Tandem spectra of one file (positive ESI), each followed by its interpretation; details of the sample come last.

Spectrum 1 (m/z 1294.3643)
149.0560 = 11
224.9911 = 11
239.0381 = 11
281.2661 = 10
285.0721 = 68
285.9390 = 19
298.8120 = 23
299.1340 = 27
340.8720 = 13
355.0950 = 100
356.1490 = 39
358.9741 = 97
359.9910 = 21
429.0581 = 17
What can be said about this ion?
Reads as siloxane background ion. A better scan would help confirm this. Confidence 0.93. Elutes at 1800 s.

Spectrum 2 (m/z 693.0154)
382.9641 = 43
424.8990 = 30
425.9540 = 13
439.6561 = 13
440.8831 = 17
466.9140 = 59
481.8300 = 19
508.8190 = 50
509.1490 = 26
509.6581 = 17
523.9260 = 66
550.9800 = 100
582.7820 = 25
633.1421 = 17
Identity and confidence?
Reads as inorganic or metal-containing ion. Confidence 0.65. Elutes at 1792 s.

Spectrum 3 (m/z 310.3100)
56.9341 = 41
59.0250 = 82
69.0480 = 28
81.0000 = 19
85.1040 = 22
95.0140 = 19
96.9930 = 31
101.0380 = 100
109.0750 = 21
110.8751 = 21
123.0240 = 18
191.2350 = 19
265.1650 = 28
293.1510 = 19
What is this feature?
Best ion formula, uncertain: C20H40NO+. A better scan would help confirm this. Some main peaks are unassigned, so the spectrum may be mixed. Elutes at 1797 s.

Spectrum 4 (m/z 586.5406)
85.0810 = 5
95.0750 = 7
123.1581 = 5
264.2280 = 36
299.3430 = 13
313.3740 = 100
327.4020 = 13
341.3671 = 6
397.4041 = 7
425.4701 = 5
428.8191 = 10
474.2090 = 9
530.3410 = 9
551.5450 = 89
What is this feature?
Best ion formula, uncertain: C35H72NO5+. Some main peaks are unassigned, so the spectrum may be mixed. Elutes at 1795 s.

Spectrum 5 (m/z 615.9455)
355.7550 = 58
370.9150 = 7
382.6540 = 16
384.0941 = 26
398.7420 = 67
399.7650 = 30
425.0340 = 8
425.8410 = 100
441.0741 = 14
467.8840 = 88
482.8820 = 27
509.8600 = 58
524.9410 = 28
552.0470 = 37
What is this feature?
Reads as inorganic or metal-containing ion. Confidence 0.65. Elutes at 1795 s.

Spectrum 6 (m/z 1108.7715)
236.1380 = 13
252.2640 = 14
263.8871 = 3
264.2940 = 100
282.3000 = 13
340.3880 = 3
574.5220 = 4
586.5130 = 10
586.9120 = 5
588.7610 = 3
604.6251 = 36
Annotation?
Best ion formula, uncertain: C58H110NO18+. A better scan would help confirm this. Some main peaks are unassigned, so the spectrum may be mixed. Elutes at 1792 s.

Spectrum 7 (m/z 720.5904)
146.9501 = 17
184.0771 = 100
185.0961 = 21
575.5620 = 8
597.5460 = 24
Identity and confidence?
Composition C40H83NO7P+; not identified further. Elutes at 1790 s.

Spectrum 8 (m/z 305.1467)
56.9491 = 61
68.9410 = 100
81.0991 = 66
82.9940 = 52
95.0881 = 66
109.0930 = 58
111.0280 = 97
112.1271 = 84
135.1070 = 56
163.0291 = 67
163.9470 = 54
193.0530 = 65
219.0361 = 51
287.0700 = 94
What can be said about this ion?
Best ion formula, uncertain: C14H22N2NaO4+. Another ion of the same compound would help confirm this. Some main peaks are unassigned, so the spectrum may be mixed. Elutes at 1804 s.

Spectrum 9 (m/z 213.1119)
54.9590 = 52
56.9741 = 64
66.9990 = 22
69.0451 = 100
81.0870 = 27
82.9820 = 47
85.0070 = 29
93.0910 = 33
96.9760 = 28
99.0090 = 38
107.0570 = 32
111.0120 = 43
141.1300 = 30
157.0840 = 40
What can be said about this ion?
Formula: undetermined. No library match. Elutes at 1803 s.

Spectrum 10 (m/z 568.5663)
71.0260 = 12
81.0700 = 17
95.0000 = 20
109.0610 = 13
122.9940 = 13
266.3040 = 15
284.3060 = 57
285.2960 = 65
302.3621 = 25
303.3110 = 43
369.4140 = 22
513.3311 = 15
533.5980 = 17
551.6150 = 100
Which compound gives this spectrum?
Best ion formula, uncertain: C36H74NO3+. Some main peaks are unassigned, so the spectrum may be mixed. Elutes at 1803 s.

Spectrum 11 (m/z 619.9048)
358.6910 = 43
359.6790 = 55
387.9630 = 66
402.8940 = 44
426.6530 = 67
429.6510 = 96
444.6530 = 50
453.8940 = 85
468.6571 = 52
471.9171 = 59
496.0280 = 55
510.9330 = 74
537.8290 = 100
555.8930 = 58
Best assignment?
Reads as inorganic or metal-containing ion. Confidence 0.65. Elutes at 1801 s.

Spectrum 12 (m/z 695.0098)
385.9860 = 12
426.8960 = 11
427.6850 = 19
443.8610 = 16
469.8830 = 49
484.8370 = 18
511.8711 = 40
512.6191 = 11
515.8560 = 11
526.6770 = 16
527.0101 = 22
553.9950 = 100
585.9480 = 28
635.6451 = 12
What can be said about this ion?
Reads as inorganic or metal-containing ion. Confidence 0.65. Elutes at 1806 s.

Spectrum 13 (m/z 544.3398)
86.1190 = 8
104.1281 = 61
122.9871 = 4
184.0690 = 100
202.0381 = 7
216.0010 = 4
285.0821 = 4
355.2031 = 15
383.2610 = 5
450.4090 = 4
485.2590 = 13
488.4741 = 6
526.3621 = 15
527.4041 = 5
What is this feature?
Composition C28H51NO7P+; not identified further. Elutes at 1801 s.

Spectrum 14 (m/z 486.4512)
60.0450 = 100 = C2H6NO+
81.0810 = 6
88.0600 = 19
102.1090 = 5
130.9440 = 6
203.0710 = 5
340.0570 = 5
354.8580 = 6
374.0780 = 7
378.3581 = 6
426.2730 = 6
432.9880 = 5
451.2560 = 6
469.5601 = 5
What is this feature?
A weak lead: Cer 29:0;O3, C29H59NO4, [M+H]+. Confidence 0.57. Elutes at 1791 s.

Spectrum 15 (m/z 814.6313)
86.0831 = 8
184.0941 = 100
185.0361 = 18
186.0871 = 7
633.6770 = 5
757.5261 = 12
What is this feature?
Best ion formula, uncertain: C46H89NO8P+. Another ion of the same compound would help confirm this. Elutes at 1790 s.

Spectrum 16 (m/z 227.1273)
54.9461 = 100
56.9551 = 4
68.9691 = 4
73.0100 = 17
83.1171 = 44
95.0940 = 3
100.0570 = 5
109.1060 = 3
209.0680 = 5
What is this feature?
Best ion formula, uncertain: C12H19O4+. A better scan would help confirm this. Some main peaks are unassigned, so the spectrum may be mixed. Elutes at 1806 s.

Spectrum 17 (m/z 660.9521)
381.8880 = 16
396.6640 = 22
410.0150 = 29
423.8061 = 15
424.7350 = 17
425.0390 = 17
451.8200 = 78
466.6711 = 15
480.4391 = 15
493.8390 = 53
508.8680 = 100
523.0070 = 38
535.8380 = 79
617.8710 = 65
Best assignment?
Reads as inorganic or metal-containing ion. Confidence 0.65. Elutes at 1806 s.

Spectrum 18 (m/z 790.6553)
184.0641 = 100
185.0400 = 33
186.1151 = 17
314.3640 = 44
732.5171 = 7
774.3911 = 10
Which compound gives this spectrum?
Best ion formula, uncertain: C48H88NO7+. A better scan would help confirm this. Some main peaks are unassigned, so the spectrum may be mixed. Elutes at 1793 s.

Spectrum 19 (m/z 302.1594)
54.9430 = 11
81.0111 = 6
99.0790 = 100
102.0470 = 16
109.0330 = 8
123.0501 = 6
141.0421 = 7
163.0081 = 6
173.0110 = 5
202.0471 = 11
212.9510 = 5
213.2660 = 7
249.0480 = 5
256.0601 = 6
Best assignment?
Composition C14H24NO6+; not identified further. A better scan would help confirm this. Elutes at 1803 s.

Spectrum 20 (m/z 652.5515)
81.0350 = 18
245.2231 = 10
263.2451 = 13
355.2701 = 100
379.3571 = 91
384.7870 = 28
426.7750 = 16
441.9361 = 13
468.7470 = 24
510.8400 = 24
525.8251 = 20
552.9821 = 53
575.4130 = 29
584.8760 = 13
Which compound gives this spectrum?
Best ion formula, uncertain: C39H74NO6+. Elutes at 1794 s.

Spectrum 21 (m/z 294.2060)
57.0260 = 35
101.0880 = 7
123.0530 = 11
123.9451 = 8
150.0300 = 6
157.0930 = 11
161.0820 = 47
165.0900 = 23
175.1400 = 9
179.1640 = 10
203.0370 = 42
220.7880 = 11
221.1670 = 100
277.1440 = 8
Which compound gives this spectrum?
Best ion formula, uncertain: C17H28NO3+. A better scan would help confirm this. Some main peaks are unassigned, so the spectrum may be mixed. Elutes at 1796 s.

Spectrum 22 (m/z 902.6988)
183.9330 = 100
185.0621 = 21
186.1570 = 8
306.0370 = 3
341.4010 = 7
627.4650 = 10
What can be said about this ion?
Best ion formula, uncertain: C54H97NO7P+. A better scan would help confirm this. Some main peaks are unassigned, so the spectrum may be mixed. Elutes at 1807 s.

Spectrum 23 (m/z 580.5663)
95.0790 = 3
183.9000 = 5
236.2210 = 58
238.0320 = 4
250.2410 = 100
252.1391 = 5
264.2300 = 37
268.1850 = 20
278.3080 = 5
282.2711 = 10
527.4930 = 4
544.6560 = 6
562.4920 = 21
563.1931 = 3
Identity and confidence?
Best ion formula, uncertain: C37H74NO3+. A better scan would help confirm this. Some main peaks are unassigned, so the spectrum may be mixed. Elutes at 1795 s.

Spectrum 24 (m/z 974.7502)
252.2440 = 11
264.2440 = 100
265.0640 = 3
282.3070 = 15
314.2410 = 5
368.4530 = 6
602.5750 = 4
614.5931 = 12
616.5720 = 4
632.7900 = 28
956.7361 = 11 = C54H102NO12+
Annotation?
A weak lead: Hex2Cer 42:1;O2, C54H103NO13, [M+H]+. Confidence 0.58. Elutes at 1795 s.

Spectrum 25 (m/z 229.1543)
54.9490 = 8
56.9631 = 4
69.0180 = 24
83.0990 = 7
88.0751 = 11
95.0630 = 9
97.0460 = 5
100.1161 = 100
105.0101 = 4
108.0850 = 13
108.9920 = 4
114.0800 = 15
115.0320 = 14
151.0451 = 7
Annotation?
Best ion formula, uncertain: C11H21N2O3+. A better scan would help confirm this. Some main peaks are unassigned, so the spectrum may be mixed. Elutes at 1806 s.

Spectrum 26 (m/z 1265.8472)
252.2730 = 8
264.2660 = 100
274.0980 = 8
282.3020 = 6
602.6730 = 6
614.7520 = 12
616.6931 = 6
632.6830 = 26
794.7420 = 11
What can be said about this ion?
Best ion formula, uncertain: C65H121N2O21+. Elutes at 1791 s.

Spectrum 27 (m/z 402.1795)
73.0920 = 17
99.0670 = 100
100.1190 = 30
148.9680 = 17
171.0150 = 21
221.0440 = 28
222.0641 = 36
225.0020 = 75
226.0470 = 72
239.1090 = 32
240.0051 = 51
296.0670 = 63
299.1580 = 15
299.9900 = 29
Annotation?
Formula: undetermined. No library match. Elutes at 1804 s.

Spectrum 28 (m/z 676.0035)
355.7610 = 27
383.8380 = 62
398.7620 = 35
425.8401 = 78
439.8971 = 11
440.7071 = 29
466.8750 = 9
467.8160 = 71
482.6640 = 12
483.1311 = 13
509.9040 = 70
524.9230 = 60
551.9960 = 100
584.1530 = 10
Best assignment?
Reads as inorganic or metal-containing ion. Confidence 0.65. Elutes at 1796 s.

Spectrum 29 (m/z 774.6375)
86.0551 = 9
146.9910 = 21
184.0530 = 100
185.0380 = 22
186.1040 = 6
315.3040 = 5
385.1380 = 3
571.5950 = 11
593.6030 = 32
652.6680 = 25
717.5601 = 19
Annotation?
Composition C44H89NO7P+; not identified further. A better scan would help confirm this. Elutes at 1805 s.

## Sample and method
Organism or sample type: Homo sapiens
Instrument: Orbitrap Eclipse
Preparation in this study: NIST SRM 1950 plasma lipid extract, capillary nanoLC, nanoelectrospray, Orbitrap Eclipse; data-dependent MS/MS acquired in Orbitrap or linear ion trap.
Method: MS/MS in quadrupole linear ion trap
Material: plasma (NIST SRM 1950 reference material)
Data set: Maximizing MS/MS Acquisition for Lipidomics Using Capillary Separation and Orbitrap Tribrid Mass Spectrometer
